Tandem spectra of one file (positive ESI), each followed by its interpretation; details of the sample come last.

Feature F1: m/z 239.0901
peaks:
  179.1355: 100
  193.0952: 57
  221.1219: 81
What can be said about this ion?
Ion formula probably C12H15O5+. This scan alone may not settle the call. Some main peaks are unassigned, so the spectrum may be mixed. Eluted at 10.3 min.

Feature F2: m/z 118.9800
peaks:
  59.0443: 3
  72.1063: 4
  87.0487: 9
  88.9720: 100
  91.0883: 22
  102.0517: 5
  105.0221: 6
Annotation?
Reads as inorganic or metal-containing ion. This scan alone may not settle the call. Eluted at 10.3 min.

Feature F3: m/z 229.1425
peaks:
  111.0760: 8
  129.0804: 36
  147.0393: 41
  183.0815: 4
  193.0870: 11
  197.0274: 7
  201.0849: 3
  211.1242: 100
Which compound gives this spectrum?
Ion formula C12H21O4+; adduct and structure open. This scan alone may not settle the call. Some main peaks are unassigned, so the spectrum may be mixed. Eluted at 10.3 min.

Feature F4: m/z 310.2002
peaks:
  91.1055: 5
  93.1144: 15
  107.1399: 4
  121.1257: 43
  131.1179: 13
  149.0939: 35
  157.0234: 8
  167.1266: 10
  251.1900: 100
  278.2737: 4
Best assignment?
Ion formula probably C15H29NNaO4+. Another ion of the same compound would help confirm this. Eluted at 10.3 min.
Peak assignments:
  149.0939 = C8H14NaO+

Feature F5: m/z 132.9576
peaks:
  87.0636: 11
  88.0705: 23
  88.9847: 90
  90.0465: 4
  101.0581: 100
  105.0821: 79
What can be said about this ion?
Reads as inorganic or metal-containing ion. This scan alone may not settle the call. Eluted at 10.3 min.

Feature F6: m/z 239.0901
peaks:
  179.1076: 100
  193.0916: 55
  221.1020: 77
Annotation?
Ion formula C12H15O5+; adduct and structure open. This scan alone may not settle the call. Some main peaks are unassigned, so the spectrum may be mixed. Eluted at 10.3 min.

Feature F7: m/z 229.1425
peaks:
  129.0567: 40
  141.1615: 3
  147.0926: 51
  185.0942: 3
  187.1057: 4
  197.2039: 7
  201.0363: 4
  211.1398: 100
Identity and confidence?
Ion formula C12H21O4+; adduct and structure open. This scan alone may not settle the call. Some main peaks are unassigned, so the spectrum may be mixed. Eluted at 10.4 min.

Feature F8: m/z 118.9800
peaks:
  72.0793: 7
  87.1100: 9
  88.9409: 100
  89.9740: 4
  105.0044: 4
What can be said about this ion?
Reads as inorganic or metal-containing ion. This scan alone may not settle the call. Eluted at 10.4 min.

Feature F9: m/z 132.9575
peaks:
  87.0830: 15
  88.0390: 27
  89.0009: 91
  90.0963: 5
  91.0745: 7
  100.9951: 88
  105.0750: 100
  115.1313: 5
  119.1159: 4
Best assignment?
Reads as inorganic or metal-containing ion. This scan alone may not settle the call. Eluted at 10.4 min.

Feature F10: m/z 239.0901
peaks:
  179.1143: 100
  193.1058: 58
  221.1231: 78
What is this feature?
Ion formula C12H15O5+; adduct and structure open. This scan alone may not settle the call. Some main peaks are unassigned, so the spectrum may be mixed. Eluted at 10.4 min.

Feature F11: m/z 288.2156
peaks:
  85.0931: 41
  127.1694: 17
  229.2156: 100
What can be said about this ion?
Ion formula probably C15H30NO4+. This scan alone may not settle the call. Eluted at 10.4 min.
Peak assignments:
  229.2156 = C14H29O2+ (loss of CHNO2)

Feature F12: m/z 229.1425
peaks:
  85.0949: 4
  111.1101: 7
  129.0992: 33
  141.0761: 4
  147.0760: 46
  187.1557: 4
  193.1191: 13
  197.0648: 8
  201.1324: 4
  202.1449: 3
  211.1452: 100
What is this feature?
Ion formula probably C12H21O4+. This scan alone may not settle the call. Some main peaks are unassigned, so the spectrum may be mixed. Eluted at 10.4 min.

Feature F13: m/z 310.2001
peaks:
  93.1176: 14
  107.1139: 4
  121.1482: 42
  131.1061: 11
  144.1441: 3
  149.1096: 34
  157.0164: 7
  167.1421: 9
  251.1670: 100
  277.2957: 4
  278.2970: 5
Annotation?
Ion formula C15H29NNaO4+; adduct and structure open. Another ion of the same compound would help confirm this. Some main peaks are unassigned, so the spectrum may be mixed. Eluted at 10.4 min.

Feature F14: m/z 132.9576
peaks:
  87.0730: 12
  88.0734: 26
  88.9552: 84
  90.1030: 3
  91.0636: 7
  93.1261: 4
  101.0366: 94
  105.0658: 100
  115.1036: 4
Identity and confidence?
Reads as inorganic or metal-containing ion. This scan alone may not settle the call. Eluted at 10.4 min.

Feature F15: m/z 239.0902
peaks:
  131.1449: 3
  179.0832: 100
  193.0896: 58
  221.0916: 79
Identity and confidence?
Ion formula probably C12H15O5+. This scan alone may not settle the call. Some main peaks are unassigned, so the spectrum may be mixed. Eluted at 10.4 min.

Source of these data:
Organism or sample type: Homo sapiens
Mass spectrometer: LTQ Orbitrap Velos (Thermo Scientific)
Study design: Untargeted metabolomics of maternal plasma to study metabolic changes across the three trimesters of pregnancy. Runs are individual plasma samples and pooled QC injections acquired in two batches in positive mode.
Sample: material: maternal plasma
Data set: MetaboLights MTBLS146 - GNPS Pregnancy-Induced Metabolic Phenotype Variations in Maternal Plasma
